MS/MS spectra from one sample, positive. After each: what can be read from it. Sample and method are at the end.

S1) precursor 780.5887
390.4125;100 = C27H52N+
736.7692;55
391.4194;36
392.3881;31 = C26H50NO+
762.8196;27
737.7416;22
418.4274;21
364.3705;12
639.7595;6
721.7950;5
417.4686;5
735.6880;4
656.8007;4
638.7378;4
Interpretation: A weak lead: PE 40:3, C45H84NO8P, [M+H-H2O]+. Estimated probability 0.58. Elutes at 3698 s.

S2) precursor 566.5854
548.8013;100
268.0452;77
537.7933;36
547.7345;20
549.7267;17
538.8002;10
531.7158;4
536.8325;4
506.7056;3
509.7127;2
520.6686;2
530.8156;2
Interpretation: Ion formula probably C37H76NO2+. This scan alone may not settle the call. Elutes at 3772 s.

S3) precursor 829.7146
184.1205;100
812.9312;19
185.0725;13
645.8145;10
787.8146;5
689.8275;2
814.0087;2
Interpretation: Ion formula probably C48H98N2O6P+. Estimated probability 0.51. Elutes at 3826 s.

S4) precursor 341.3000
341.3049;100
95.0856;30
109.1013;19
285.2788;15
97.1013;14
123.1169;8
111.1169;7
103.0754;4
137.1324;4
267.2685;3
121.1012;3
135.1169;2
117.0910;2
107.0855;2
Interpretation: Small ions: 137.1324 C10H17+, 135.1169 C10H15+, 123.1169 C9H15+, 121.1012 C9H13+, 111.1169 C8H15+, 109.1013 C8H13+, 107.0855 C8H11+, 97.1013 C7H13+, 95.0856 C7H11+. Formula: undetermined. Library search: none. Elutes at 3827 s.

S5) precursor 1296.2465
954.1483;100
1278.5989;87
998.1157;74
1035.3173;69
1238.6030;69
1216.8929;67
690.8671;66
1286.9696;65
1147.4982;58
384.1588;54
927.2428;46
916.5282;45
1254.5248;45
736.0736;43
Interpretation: Ion formula probably C84H163N2O6+. Another ion of the same compound would help confirm this. Some main peaks are unassigned, so the spectrum may be mixed. Elutes at 3858 s.

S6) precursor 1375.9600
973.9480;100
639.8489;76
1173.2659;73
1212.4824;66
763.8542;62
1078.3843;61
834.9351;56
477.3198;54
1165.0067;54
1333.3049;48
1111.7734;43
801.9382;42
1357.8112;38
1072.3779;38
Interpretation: Ion formula probably C73H142NaO17P2+. Some main peaks are unassigned, so the spectrum may be mixed. Elutes at 3959 s.

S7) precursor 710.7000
654.6779;100 = C42H88NO3+ (C3H4O lost)
653.6781;44 = C43H89O3+ (C2H3NO lost)
692.8750;33
652.8827;18
691.9344;16
693.7482;7
634.9623;5
483.7902;4
598.7788;4
655.5388;3
647.9060;2
675.2133;2
675.9667;2
Interpretation: Ion formula probably C45H92NO4+. Estimated probability 0.60. Elutes at 3964 s.

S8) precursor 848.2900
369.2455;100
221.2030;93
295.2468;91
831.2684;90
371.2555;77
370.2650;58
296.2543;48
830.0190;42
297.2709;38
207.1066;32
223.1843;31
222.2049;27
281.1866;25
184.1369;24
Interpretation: Reads as siloxane background ion. This scan alone may not settle the call. Estimated probability 0.93. Elutes at 4006 s.

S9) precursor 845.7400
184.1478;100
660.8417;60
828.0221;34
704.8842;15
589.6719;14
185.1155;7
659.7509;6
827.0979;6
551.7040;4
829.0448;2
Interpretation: Ion formula probably C49H100N2O6P+. What was isolated is the M+2 isotope of that ion. Elutes at 4038 s.

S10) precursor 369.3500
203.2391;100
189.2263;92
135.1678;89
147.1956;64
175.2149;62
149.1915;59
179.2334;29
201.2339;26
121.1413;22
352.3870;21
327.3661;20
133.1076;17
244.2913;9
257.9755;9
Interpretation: The ion is C27H45+. This scan alone may not settle the call. Some main peaks are unassigned, so the spectrum may be mixed. Elutes at 4098 s.

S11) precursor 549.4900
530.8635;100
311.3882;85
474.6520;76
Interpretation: The ion is C35H65O4+. This scan alone may not settle the call. Elutes at 4143 s.

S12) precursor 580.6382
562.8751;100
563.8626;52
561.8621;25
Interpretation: Ion formula probably C39H82NO+. Elutes at 4148 s.

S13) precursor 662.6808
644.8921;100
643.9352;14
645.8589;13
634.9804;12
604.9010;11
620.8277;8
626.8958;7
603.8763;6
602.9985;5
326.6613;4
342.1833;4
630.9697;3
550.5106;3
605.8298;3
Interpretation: The ion is C44H88NO2+. This scan alone may not settle the call. Elutes at 4149 s.

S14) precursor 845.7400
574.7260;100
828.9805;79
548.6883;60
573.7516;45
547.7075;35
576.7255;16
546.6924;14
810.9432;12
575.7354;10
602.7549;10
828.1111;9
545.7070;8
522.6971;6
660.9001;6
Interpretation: Ion formula probably C53H98NO6+. What was isolated is the M+1 isotope of that ion. Elutes at 4151 s.

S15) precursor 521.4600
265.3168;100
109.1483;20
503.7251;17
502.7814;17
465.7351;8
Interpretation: The ion is C33H61O4+. This scan alone may not settle the call. Elutes at 4191 s.

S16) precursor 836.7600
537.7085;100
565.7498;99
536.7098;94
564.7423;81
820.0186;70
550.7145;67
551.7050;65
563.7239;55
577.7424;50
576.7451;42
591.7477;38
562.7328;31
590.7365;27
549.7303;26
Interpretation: Ion formula probably C52H100NO6+. What was isolated is the M+2 isotope of that ion. Elutes at 4221 s.

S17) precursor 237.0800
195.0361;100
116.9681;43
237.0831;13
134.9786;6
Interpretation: Probably not a sample metabolite as such: calcium adduct ion, CaC8H21O3S+. Estimated probability 0.93. Elutes at 4268 s.

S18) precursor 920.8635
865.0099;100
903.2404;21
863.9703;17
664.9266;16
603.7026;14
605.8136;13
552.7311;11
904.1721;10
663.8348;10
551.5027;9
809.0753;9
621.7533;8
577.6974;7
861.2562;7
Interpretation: Ion formula probably C58H114NO6+. Elutes at 4288 s.

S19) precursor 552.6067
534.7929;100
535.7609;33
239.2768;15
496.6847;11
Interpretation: Ion formula probably C37H78NO+. Elutes at 4350 s.

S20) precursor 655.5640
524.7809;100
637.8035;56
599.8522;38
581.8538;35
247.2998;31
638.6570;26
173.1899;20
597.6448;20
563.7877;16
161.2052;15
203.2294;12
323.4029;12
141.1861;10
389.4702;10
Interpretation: Ion formula probably C43H75O4+. This scan alone may not settle the call. Elutes at 4366 s.

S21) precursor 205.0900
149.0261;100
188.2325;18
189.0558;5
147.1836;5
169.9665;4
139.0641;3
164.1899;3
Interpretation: Candidate ion formulas, none certain: C9H17O3S+, score 0.13. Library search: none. Elutes at 4384 s.

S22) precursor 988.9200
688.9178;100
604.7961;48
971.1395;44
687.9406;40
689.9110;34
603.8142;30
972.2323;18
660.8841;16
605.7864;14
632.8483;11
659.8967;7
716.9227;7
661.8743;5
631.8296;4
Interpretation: Ion formula probably C63H120NO6+. What was isolated is the M+2 isotope of that ion. Elutes at 4394 s.

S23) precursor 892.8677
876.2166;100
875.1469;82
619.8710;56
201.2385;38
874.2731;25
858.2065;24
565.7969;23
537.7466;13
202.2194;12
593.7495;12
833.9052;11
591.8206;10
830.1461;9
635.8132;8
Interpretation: Ion formula probably C57H114NO5+. Elutes at 4424 s.

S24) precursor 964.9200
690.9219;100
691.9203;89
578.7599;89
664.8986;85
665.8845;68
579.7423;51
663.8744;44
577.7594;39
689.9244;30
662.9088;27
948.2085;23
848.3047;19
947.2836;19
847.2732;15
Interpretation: Ion formula probably C61H120NO6+. What was isolated is the M+2 isotope of that ion. Elutes at 4437 s.

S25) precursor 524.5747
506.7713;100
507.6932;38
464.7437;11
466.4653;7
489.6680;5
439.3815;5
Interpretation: Ion formula probably C35H74NO+. Elutes at 4711 s.

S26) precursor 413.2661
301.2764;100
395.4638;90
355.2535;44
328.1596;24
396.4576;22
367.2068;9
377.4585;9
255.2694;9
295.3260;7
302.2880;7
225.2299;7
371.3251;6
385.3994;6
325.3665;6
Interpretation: Ion formula probably C24H38NaO4+. Elutes at 4712 s.

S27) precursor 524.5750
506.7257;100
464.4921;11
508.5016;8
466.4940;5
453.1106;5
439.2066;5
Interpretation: Ion formula probably C35H74NO+. Elutes at 4842 s.

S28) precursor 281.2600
281.2588;100 = C17H33N2O+ (precursor)
224.2006;45 = C14H26NO+ (C3H7N lost)
182.1538;33 = C11H20NO+ (C6H13N lost)
100.1121;27 = C6H14N+
140.1434;21 = C9H18N+
238.2166;18 = C15H28NO+ (C2H5N lost)
264.2319;15 = C17H30NO+ (NH3 lost)
126.1278;15 = C8H16N+
125.0961;13 = C8H13O+
141.1466;11
139.1117;11 = C9H15O+
182.1732;8
164.1434;6 = C11H18N+
181.1691;5 = C11H21N2+
Interpretation: C17H33N2O+; most likely C17H32N2O as [M+H]+. No structure assigned. Estimated probability 0.73. Elutes at 4869 s.

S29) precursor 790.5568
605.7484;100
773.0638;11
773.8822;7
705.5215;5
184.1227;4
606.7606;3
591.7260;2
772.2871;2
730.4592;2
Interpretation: The ion is C42H81NO10P+. This scan alone may not settle the call. Elutes at 4951 s.

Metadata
Organism: Homo sapiens
Acquired on: LTQ Orbitrap Velos
Study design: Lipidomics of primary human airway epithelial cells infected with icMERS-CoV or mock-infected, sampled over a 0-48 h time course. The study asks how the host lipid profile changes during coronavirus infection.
Sample: method: lipidomics LC-MS/MS positive mode, HSS T3 column, LTQ Orbitrap Velos; treatment: icMERS-CoV infection; material: primary human airway epithelial cells; time: 36 h
Title: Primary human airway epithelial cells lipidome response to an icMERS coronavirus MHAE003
